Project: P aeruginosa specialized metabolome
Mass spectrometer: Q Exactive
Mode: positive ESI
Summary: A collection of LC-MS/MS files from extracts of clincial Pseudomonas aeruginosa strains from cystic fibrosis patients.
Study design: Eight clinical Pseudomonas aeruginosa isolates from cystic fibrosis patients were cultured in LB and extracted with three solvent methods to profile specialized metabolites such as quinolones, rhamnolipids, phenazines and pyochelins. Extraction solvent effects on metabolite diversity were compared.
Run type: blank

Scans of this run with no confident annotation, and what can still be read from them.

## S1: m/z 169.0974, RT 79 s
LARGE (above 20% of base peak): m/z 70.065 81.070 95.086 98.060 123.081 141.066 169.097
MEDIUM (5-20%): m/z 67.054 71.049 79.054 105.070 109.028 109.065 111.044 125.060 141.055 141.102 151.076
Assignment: [M+H]+ of C8H12N2O2; best candidate, uncertain: Cyclo(-Ala-Pro), CC1N=C(O)C2CCCN2C1=O.
Peak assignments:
169.097: C8H13N2O2+ (precursor)
141.102: C7H13N2O+ (CO lost)
141.066: C6H9N2O2+ (C2H4 lost)
125.060: C7H9O2+ (CH4N2 lost)
111.044: C6H7O2+ (C2H6N2 lost)
109.065: C7H9O+ (CH4N2O lost)
109.028: C6H5O2+ (C2H8N2 lost)
98.060: C5H8NO+ (C3H5NO lost)
95.086: C7H11+ (CH2N2O2 lost)
81.070: C6H9+ (C2H4N2O2 lost)
79.054: C6H7+ (C2H6N2O2 lost)
71.049: C4H7O+ (C4H6N2O lost)
70.065: C4H8N+ (C4H5NO2 lost)
67.054: C5H7+ (C3H6N2O2 lost)
Structure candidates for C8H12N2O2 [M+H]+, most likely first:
Cyclo(-Ala-Pro), CC1N=C(O)C2CCCN2C1=O: 63%
CCN1C(=O)C2CCCN2C1=O: 8%
3-ethyl-1-prop-2-enylimidazolidine-2,4-dione, C=CCN1CC(=O)N(CC)C1=O: 4%
other: 25%

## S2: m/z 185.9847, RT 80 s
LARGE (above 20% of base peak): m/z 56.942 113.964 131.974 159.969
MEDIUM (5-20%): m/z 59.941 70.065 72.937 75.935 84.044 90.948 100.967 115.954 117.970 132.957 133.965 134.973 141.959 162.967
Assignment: Likely inorganic or metal-containing ion.

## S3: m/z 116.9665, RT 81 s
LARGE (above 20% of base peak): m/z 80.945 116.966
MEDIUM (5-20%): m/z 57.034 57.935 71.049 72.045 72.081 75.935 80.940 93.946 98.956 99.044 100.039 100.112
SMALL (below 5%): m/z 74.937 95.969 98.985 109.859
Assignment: Neutral losses: H2O to 98.956, 2 H2O to 80.945.

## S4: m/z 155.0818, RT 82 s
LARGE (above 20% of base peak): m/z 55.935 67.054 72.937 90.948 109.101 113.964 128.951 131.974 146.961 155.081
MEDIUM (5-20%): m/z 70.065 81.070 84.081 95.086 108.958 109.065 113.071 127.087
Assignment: The ion is C7H11N2O2+. Some main peaks are unassigned, so the spectrum may be mixed.

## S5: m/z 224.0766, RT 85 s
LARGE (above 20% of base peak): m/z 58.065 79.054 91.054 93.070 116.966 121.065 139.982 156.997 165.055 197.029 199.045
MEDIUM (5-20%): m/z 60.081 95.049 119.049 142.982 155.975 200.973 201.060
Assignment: Low-mass fragments fit 60.081 C3H10N+, 58.065 C3H8N+.

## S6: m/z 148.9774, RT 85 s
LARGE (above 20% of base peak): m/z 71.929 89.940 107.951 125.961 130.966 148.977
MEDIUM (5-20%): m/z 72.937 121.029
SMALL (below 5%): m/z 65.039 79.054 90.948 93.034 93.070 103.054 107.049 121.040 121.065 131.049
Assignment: Likely inorganic or metal-containing ion.

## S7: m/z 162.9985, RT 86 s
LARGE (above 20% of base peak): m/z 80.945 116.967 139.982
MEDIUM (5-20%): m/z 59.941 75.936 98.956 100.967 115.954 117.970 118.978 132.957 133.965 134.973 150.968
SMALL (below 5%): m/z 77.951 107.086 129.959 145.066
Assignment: Likely inorganic or metal-containing ion. A better scan would help confirm this.

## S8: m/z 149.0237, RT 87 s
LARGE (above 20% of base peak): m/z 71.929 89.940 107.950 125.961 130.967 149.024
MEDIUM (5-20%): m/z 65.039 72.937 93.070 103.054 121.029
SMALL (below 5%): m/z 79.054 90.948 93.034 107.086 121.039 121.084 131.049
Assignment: Likely inorganic or metal-containing ion.

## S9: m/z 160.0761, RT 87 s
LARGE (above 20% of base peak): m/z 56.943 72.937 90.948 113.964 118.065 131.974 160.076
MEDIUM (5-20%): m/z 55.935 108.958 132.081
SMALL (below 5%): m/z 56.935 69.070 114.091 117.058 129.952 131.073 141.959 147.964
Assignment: [M+H]+ of C10H9NO, probably Indole-3-acetaldehyde, O=CCc1c[nH]c2ccccc12. Some main peaks are unassigned, so the spectrum may be mixed.

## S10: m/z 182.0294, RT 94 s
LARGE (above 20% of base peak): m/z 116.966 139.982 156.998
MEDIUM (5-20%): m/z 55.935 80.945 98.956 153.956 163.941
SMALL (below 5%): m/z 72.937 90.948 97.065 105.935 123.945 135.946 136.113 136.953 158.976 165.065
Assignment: Likely inorganic or metal-containing ion.

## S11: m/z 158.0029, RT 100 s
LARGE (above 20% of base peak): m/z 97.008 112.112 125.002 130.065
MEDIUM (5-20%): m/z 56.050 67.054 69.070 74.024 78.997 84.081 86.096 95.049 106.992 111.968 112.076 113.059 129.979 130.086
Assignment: Not annotated.

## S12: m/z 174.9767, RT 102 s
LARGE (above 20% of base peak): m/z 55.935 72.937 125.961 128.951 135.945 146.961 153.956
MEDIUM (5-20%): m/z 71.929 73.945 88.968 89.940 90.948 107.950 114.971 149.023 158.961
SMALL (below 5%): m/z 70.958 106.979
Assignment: Likely inorganic or metal-containing ion.

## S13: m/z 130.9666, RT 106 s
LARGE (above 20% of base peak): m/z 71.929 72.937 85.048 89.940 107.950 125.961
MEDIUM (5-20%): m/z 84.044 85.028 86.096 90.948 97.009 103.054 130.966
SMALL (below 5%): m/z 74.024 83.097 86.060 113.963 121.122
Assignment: Likely inorganic or metal-containing ion.

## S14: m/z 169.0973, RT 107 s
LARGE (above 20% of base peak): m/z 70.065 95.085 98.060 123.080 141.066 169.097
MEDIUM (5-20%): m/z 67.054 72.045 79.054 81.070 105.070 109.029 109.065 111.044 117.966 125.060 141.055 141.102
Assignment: [M+H]+ of C8H12N2O2; best candidate, uncertain: Cyclo(-Ala-Pro), CC1N=C(O)C2CCCN2C1=O.
Peak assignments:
169.097: C8H13N2O2+ (precursor)
141.102: C7H13N2O+ (CO lost)
141.066: C6H9N2O2+ (C2H4 lost)
125.060: C7H9O2+ (CH4N2 lost)
111.044: C6H7O2+ (C2H6N2 lost)
109.065: C7H9O+ (CH4N2O lost)
109.029: C6H5O2+ (C2H8N2 lost)
98.060: C5H8NO+ (C3H5NO lost)
95.085: C7H11+ (CH2N2O2 lost)
81.070: C6H9+ (C2H4N2O2 lost)
79.054: C6H7+ (C2H6N2O2 lost)
72.045: C3H6NO+ (C5H7NO lost)
70.065: C4H8N+ (C4H5NO2 lost)
67.054: C5H7+ (C3H6N2O2 lost)
Structure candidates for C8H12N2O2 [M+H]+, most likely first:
Cyclo(-Ala-Pro), CC1N=C(O)C2CCCN2C1=O: 63%
CCN1C(=O)C2CCCN2C1=O: 8%
3,6-diethyl-5H-pyrimidine-2,4-dione, CCC1=NC(=O)N(CC)C(=O)C1: 4%
other: 25%

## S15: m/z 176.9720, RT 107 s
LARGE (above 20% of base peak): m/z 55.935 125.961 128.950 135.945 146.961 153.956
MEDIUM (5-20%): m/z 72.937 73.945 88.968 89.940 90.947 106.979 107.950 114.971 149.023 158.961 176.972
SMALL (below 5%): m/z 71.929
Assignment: Likely inorganic or metal-containing ion.

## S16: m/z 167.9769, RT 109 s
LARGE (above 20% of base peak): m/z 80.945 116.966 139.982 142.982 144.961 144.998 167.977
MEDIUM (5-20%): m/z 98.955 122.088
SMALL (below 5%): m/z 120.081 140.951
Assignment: Likely inorganic or metal-containing ion.

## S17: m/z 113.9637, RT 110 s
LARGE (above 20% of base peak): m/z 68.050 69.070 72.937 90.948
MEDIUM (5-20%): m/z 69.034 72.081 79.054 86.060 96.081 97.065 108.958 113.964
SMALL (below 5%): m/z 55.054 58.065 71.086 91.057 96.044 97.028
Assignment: Likely iron adduct ion: FeC2H4NO+.

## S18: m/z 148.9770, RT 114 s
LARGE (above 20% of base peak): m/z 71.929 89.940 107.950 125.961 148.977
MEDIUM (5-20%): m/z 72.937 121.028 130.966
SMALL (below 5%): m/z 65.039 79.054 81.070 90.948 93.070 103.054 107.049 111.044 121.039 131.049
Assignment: Likely inorganic or metal-containing ion.

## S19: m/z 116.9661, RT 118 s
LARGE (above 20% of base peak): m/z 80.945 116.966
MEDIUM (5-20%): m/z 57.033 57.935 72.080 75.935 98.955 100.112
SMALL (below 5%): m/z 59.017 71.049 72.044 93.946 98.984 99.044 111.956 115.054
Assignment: Neutral losses: H2O to 98.955, 2 H2O to 80.945.

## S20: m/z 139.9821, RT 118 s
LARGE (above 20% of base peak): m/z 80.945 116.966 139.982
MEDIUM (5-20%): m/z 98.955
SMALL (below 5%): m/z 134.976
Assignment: Likely inorganic or metal-containing ion.

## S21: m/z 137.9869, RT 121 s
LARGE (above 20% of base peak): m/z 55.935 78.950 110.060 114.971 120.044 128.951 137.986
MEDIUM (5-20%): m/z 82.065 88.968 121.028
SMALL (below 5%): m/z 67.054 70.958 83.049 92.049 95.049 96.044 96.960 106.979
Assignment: Likely iron adduct ion: FeC4H6N2+.

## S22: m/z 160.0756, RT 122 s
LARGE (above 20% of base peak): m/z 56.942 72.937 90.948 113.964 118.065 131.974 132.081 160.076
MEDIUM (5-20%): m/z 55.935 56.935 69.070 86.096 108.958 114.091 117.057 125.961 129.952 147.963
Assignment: [M+H]+ of C10H9NO, probably Indole-3-acetaldehyde, O=CCc1c[nH]c2ccccc12. Some main peaks are unassigned, so the spectrum may be mixed.

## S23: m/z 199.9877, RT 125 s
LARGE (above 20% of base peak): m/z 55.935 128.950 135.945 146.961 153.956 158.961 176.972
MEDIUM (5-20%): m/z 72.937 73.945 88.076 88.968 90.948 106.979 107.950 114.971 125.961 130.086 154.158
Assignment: Likely inorganic or metal-containing ion.

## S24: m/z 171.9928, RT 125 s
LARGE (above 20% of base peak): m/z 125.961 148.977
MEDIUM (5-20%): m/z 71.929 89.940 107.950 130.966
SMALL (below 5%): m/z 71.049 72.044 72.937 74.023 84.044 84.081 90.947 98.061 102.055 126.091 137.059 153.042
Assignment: Likely inorganic or metal-containing ion.

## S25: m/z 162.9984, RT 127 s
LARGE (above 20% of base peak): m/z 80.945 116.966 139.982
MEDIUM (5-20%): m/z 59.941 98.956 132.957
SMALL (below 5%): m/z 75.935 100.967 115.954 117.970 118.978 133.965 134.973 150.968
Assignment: Likely inorganic or metal-containing ion.
